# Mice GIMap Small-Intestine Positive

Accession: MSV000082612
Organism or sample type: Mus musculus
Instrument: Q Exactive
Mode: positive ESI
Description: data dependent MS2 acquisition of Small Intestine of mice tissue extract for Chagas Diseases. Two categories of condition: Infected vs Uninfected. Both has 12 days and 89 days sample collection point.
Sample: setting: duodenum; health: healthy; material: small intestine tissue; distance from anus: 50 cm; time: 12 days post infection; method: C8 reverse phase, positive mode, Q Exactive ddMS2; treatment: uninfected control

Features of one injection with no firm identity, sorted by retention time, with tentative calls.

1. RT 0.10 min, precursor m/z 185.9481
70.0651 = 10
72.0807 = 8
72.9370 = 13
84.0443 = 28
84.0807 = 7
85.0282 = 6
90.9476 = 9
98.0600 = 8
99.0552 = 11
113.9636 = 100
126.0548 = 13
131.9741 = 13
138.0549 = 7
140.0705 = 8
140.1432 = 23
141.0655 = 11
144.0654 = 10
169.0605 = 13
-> Likely iron adduct ion: FeC4H4NO4+. Estimated probability 0.58.

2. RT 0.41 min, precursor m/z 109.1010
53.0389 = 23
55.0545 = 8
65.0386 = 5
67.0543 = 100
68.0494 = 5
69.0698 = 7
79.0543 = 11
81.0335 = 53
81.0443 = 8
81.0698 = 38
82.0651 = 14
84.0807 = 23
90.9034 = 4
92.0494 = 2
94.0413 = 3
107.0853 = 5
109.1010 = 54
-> Losses from the precursor: C2H4 to 81.0698, C3H6 to 67.0543, C4H8 to 53.0389. Small ions: 107.0853 C8H11+, 81.0698 C6H9+, 79.0543 C6H7+, 69.0698 C5H9+, 67.0543 C5H7+, 65.0386 C5H5+, 55.0545 C4H7+, 53.0389 C4H5+.

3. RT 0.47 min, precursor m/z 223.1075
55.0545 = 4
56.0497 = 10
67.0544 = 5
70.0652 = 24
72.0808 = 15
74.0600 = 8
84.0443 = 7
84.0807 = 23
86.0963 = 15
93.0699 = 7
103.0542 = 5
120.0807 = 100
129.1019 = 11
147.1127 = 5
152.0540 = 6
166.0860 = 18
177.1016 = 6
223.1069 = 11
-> Likely Glycyl-phenylalanine, NCC(=O)NC(Cc1ccccc1)C(=O)O or a close isomer (C11H14N2O3, [M+H]+). Class: Carboxylic acids and derivatives. Estimated probability 0.81.
Possible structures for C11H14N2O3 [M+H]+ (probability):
  Glycyl-phenylalanine, NCC(=O)NC(Cc1ccccc1)C(=O)O (81%)
  none of these (19%)
Annotated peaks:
  m/z 223.1069 C11H15N2O3+ (precursor)
  m/z 177.1016 C10H13N2O+ loss of CH2O2
  m/z 166.0860 C9H12NO2+ loss of C2H3NO
  m/z 120.0807 C8H10N+
  m/z 103.0542 C8H7+
  m/z 93.0699 C7H9+
  m/z 86.0963 C5H12N+
  m/z 84.0807 C5H10N+
  m/z 84.0443 C4H6NO+
  m/z 74.0600 C3H8NO+
  m/z 72.0808 C4H10N+
  m/z 70.0652 C4H8N+
  m/z 67.0544 C5H7+
  m/z 56.0497 C3H6N+
  m/z 55.0545 C4H7+

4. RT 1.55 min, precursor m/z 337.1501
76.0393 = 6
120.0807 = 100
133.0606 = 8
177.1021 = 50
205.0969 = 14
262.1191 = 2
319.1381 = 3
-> Tentatively NCC(=O)NC(Cc1ccccc1)C(=O)NCC(=O)NCC(=O)O or a related isomer (C15H20N4O5, [M+H]+). Class: Polypeptides. Estimated probability 0.68.
Possible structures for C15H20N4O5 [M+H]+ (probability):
  NCC(=O)NC(Cc1ccccc1)C(=O)NCC(=O)NCC(=O)O (68%)
  none of these (32%)
Annotated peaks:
  m/z 205.0969 C11H13N2O2+
  m/z 177.1021 C10H13N2O+
  m/z 133.0606 C4H9N2O3+
  m/z 120.0807 C8H10N+
  m/z 76.0393 C2H6NO2+

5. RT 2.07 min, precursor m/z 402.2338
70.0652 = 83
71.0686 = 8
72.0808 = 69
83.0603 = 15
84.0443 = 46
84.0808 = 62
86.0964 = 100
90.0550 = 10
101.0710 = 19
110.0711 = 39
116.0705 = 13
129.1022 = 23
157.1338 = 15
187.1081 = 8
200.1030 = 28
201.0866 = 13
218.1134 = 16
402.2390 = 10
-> Likely formula C17H31N5O6 ([M+H]+, ion C17H32N5O6+). Class: Polypeptides. This scan alone may not settle the call. Estimated probability 0.90.
Annotated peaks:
  m/z 402.2390 C17H32N5O6+ (precursor)
  m/z 218.1134 C8H16N3O4+
  m/z 201.0866 C8H13N2O4+
  m/z 200.1030 C8H14N3O3+
  m/z 187.1081 C8H15N2O3+
  m/z 157.1338 C8H17N2O+
  m/z 129.1022 C6H13N2O+
  m/z 116.0705 C5H10NO2+
  m/z 110.0711 C5H8N3+
  m/z 101.0710 C4H9N2O+
  m/z 90.0550 C3H8NO2+
  m/z 86.0964 C5H12N+
  m/z 84.0808 C5H10N+
  m/z 84.0443 C4H6NO+
  m/z 83.0603 C4H7N2+
  m/z 72.0808 C4H10N+
  m/z 70.0652 C4H8N+

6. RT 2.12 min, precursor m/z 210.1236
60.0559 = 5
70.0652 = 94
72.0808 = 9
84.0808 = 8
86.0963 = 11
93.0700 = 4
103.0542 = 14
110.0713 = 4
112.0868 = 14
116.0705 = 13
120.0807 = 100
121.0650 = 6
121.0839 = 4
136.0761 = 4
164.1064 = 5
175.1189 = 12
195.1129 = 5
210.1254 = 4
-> Tentative composition C10H16N3O2+. This ion alone may not settle the call. Estimated probability 0.88.
Annotated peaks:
  m/z 210.1254 C10H16N3O2+ (precursor)
  m/z 121.0650 C8H9O+ loss of C2H7N3O
  m/z 120.0807 C8H10N+ loss of C2H6N2O2
  m/z 116.0705 C5H10NO2+ loss of C5H6N2
  m/z 112.0868 C5H10N3+ loss of C5H6O2
  m/z 110.0713 C5H8N3+
  m/z 103.0542 C8H7+
  m/z 93.0700 C7H9+
  m/z 86.0963 C5H12N+
  m/z 84.0808 C5H10N+
  m/z 72.0808 C4H10N+
  m/z 70.0652 C4H8N+

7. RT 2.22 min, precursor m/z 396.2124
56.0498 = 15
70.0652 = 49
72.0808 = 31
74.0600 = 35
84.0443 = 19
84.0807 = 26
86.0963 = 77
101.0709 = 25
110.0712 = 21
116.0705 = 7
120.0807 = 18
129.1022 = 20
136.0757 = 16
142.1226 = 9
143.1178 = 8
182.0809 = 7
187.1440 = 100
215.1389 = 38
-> Likely formula C19H29N3O6 ([M+H]+, ion C19H30N3O6+). Class: Polypeptides. Estimated probability 0.98.
Possible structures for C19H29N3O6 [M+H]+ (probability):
  Thr-Leu-Tyr, CC(C)CC(NC(=O)C(N)C(C)O)C(=O)NC(Cc1ccc(O)cc1)C(=O)O (27%)
  Thr-Ile-Tyr, CCC(C)C(NC(=O)C(N)C(C)O)C(=O)NC(Cc1ccc(O)cc1)C(=O)O (11%)
  none of these (62%)
Annotated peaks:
  m/z 215.1389 C10H19N2O3+
  m/z 187.1440 C9H19N2O2+
  m/z 182.0809 C9H12NO3+
  m/z 143.1178 C7H15N2O+
  m/z 142.1226 C8H16NO+
  m/z 136.0757 C8H10NO+
  m/z 129.1022 C6H13N2O+
  m/z 120.0807 C8H10N+
  m/z 116.0705 C5H10NO2+
  m/z 110.0712 C5H8N3+
  m/z 101.0709 C4H9N2O+
  m/z 86.0963 C5H12N+
  m/z 84.0807 C5H10N+
  m/z 84.0443 C4H6NO+
  m/z 74.0600 C3H8NO+
  m/z 72.0808 C4H10N+
  m/z 70.0652 C4H8N+
  m/z 56.0498 C3H6N+

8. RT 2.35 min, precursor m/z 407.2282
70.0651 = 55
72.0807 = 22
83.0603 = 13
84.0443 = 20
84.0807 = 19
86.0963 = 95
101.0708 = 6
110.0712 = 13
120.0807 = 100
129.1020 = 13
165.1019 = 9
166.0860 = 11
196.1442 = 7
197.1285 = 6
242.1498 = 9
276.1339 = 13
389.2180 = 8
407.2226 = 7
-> Likely formula C20H30N4O5 ([M+H]+, ion C20H31N4O5+). Class: Polypeptides. Estimated probability 0.99.
Possible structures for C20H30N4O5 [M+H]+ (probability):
  Gln-Phe-Ile, CCC(C)C(NC(=O)C(Cc1ccccc1)NC(=O)C(N)CCC(N)=O)C(=O)O (15%)
  none of these (85%)
Annotated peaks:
  m/z 389.2180 C20H29N4O4+ loss of H2O
  m/z 276.1339 C14H18N3O3+
  m/z 242.1498 C11H20N3O3+
  m/z 197.1285 C10H17N2O2+
  m/z 196.1442 C10H18N3O+
  m/z 166.0860 C9H12NO2+
  m/z 165.1019 C9H13N2O+
  m/z 129.1020 C6H13N2O+
  m/z 120.0807 C8H10N+
  m/z 110.0712 C5H8N3+
  m/z 101.0708 C4H9N2O+
  m/z 86.0963 C5H12N+
  m/z 84.0807 C5H10N+
  m/z 84.0443 C4H6NO+
  m/z 83.0603 C4H7N2+
  m/z 72.0807 C4H10N+
  m/z 70.0651 C4H8N+
